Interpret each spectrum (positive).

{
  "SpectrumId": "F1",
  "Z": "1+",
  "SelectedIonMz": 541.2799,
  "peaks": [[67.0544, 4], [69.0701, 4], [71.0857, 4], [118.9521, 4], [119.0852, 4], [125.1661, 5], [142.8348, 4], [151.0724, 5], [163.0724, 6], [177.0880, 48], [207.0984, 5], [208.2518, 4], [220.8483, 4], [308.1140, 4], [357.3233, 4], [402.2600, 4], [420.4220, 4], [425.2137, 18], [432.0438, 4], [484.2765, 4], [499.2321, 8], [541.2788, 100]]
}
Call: Precursor loses C3H6 to 499.2321. Small ions: 119.0852 C9H11+, 71.0857 C5H11+, 69.0701 C5H9+, 67.0544 C5H7+. Formula: undetermined. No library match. Elutes at 9.4 min.

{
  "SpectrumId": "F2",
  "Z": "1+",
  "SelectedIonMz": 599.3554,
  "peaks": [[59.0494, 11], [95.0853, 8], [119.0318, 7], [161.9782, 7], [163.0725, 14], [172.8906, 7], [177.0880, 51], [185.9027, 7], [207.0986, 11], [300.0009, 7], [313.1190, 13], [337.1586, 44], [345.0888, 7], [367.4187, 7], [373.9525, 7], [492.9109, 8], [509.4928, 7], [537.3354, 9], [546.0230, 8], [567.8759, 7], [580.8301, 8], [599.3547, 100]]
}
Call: Small ions: 95.0853 C7H11+, 59.0494 C3H7O+. Formula: undetermined. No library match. Elutes at 9.7 min.

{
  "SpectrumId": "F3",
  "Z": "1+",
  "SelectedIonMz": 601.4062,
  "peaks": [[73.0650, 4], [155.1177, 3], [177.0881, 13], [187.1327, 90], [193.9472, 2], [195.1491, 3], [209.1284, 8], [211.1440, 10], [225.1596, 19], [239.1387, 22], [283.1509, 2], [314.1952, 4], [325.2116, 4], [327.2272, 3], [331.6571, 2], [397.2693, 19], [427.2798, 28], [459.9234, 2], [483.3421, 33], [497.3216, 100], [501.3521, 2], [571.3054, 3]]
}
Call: Ranked ion formulas (unconfirmed): C31H57N2O9+ 0.19. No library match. Elutes at 9.4 min.

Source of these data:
Organism: Methanobacterium
MS platform: Q-Exactive
Treatment: unlabelled
Method: Q-Exactive, MS2 high resolution
Dataset: Methanobacter - Natural Product screen
Keywords: Natural Products, Screening, Methane Bacteria, Metabolomics
MassIVE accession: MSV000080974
